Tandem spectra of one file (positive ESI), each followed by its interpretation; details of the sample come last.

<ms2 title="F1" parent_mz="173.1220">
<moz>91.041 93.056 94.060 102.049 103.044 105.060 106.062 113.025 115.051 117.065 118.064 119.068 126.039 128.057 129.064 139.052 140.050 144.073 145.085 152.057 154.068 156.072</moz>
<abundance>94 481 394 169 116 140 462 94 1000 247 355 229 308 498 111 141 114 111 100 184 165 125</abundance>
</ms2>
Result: Not annotated. Eluted at 12.9 min.

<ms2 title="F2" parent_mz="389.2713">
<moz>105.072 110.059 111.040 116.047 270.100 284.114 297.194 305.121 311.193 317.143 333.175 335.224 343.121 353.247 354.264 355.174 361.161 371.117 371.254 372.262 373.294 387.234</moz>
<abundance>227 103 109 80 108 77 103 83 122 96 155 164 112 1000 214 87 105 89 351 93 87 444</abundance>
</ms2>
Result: Best ion formula, uncertain: C24H37O4+. Eluted at 12.9 min.

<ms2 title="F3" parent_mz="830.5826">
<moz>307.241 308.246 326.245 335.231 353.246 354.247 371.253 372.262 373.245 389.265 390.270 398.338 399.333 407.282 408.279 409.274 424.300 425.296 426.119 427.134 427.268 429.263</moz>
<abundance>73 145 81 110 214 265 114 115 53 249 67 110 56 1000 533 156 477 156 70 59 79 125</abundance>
<assignment>"C23H31+" "" "C22H32NO+" "" "C24H33O2+" "C16H36NO7+" "C24H35O3+" "" "" "C24H37O4+" "" "C27H44NO+" "" "" "" "" "" "" "" "" "C23H39O7+" "C26H37O5+"</assignment>
</ms2>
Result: [2M+NH4]+ of C24H38O5; best candidate, uncertain: 3-alpha-7-beta-12-keto, CC(CCC(=O)O)C1CCC2C3C(O)CC4CC(O)CCC4(C)C3CC(=O)C12C. Class: Steroids and steroid derivatives. Another ion of the same compound would help confirm this. Confidence 0.58. Eluted at 12.9 min.

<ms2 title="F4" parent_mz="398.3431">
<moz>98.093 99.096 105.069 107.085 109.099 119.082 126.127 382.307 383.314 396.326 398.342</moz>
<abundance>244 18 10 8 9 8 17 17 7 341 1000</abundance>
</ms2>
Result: Ion formula C27H44NO+; adduct and structure open. Eluted at 13.0 min.

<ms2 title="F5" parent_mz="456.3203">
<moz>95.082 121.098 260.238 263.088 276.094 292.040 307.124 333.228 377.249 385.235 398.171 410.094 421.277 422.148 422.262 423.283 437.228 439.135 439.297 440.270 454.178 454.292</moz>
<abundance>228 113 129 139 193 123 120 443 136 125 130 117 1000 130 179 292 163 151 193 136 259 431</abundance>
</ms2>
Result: Neutral losses: H2O + NH3 to 421.277. Eluted at 13.0 min.

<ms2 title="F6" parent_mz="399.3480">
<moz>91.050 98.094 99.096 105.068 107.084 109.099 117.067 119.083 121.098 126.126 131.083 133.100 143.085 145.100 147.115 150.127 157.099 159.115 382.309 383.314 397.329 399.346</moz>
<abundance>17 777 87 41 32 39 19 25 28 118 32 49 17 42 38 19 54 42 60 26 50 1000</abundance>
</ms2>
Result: Ion C27H44NO+, likely [M+H]+ of C27H43NO; structure open. The selected precursor is its M+1 isotope peak. Confidence 0.81. Eluted at 13.0 min.

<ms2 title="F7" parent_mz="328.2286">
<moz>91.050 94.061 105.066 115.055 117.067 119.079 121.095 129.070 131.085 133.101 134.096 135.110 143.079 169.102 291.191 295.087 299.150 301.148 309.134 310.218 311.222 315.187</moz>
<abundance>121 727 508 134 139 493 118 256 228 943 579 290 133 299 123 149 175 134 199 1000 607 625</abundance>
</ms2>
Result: Best ion formula, uncertain: C21H30NO2+. Eluted at 13.0 min.

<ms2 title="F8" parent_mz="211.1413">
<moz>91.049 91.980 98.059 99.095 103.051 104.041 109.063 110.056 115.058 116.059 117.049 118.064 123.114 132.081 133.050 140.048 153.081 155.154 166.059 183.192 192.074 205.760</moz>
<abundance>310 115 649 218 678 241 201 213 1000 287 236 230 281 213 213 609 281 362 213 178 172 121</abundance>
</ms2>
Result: Fragments with one fitting formula: 155.154 C9H19N2+. Eluted at 13.0 min.

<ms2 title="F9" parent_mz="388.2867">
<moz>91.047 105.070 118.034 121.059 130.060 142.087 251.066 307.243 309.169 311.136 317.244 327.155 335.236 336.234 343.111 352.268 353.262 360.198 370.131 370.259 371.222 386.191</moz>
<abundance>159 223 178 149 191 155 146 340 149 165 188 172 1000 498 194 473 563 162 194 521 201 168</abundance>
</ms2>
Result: Best ion formula, uncertain: C24H38NO3+. Some main peaks are unassigned, so the spectrum may be mixed. Eluted at 13.1 min.

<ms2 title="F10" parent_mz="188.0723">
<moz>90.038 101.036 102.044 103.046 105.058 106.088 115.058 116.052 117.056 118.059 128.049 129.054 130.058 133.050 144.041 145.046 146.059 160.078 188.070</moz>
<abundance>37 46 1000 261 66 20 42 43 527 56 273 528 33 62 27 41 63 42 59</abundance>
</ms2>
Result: Neutral losses: C2H4O2 to 128.049. Eluted at 13.1 min.

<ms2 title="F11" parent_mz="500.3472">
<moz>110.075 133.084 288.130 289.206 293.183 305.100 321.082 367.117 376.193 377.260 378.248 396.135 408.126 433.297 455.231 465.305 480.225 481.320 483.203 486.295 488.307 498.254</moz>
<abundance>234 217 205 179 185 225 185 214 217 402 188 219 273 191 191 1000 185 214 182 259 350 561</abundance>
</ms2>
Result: Neutral losses: H2O + NH3 to 465.305. Eluted at 13.2 min.

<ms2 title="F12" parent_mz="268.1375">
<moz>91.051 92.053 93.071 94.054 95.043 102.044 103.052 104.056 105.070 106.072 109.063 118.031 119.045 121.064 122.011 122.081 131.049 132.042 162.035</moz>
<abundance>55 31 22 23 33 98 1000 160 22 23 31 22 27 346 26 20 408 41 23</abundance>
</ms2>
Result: Candidate ion formulas, none certain: C14H22NO2S+ 0.47. Eluted at 13.2 min.

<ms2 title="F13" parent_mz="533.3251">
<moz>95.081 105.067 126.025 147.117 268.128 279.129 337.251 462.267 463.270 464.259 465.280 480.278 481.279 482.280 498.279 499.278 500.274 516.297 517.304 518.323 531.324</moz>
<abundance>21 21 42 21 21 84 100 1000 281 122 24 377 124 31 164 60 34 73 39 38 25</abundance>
<assignment>"" "" "" "" "" "" "" "C26H40NO4S+ loss of H9NO3" "" "" "" "C26H42NO5S+ loss of 2 H2O + NH3" "" "" "" "C25H43N2O6S+ loss of CH6O" "" "C26H46NO7S+ loss of NH3" "" "" ""</assignment>
</ms2>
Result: Tentatively Taurocholic acid, CC(CCC(=O)NCCS(=O)(=O)O)C1CCC2C3C(O)CC4CC(O)CCC4(C)C3CC(O)C12C or a related isomer (C26H45NO7S, [M+NH4]+). Class: Steroids and steroid derivatives. A better scan would help confirm this. Confidence 0.65. Eluted at 13.3 min.
Candidates for C26H45NO7S [M+NH4]+, with the chance of each: Taurocholic acid, CC(CCC(=O)NCCS(=O)(=O)O)C1CCC2C3C(O)CC4CC(O)CCC4(C)C3CC(O)C12C: 16% | CC(CCC(=O)NCCS(=O)(=O)O)C1CCC2C3C(O)CC4CC(O)CCC4(C)C3(O)CCC12C: 9% | CC(CCC(=O)NCCS(=O)(=O)O)C1CCC2C3CC(O)C4CC(O)CCC4(C)C3CC(O)C12C: 5% | something else: 70%

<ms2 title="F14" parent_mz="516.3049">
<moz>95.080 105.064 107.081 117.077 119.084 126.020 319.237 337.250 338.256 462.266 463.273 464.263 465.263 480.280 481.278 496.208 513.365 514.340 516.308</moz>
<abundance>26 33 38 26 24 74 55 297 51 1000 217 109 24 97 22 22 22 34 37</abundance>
<assignment>"" "" "" "" "" "C2H8NO3S+" "" "C24H33O+" "" "C26H40NO4S+ loss of 3 H2O" "" "C22H42NO7S+ loss of C4H4" "" "C26H42NO5S+ loss of 2 H2O" "" "" "" "" ""</assignment>
</ms2>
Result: Likely Taurocholic acid, CC(CCC(=O)NCCS(=O)(=O)O)C1CCC2C3C(O)CC4CC(O)CCC4(C)C3CC(O)C12C or a close isomer (C26H45NO7S, [M+H]+). Class: Steroids and steroid derivatives. Confidence 0.81. Eluted at 13.3 min.
Candidates for C26H45NO7S [M+H]+, with the chance of each: Taurocholic acid, CC(CCC(=O)NCCS(=O)(=O)O)C1CCC2C3C(O)CC4CC(O)CCC4(C)C3CC(O)C12C: 46% | taurohyocholic acid, CC(CCC(=O)NCCS(=O)(=O)O)C1CCC2C3C(O)C(O)C4CC(O)CCC4(C)C3CCC12C: 5% | CC(CCC(=O)NCCS(=O)(=O)O)C1CCC2C3(O)CCC4CC(O)CCC4(C)C3CC(O)C12C: 4% | something else: 45%

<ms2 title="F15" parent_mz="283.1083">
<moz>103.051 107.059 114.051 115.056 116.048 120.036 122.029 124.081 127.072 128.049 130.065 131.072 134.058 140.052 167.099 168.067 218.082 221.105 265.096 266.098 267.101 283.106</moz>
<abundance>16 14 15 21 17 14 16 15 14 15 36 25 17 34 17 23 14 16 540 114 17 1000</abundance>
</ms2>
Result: Neutral losses: H2O to 265.096. Fragments with one fitting formula: 130.065 C9H8N+. Eluted at 13.4 min.

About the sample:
Acquired on: micrOTOF-Q II
Study design: Marine bacteria isolated from Brazilian waters were grown in A1 liquid medium and extracted with ethyl acetate. The design compares different isolates against a medium-only control.
Preparation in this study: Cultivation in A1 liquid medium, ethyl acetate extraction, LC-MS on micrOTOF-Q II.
Run details: extract: ethyl acetate; material: bacterial culture extract; method: micrOTOF-Q II; medium: A1 liquid medium; run type: medium control
Study: Marine Bacteria from Sao / Brazil
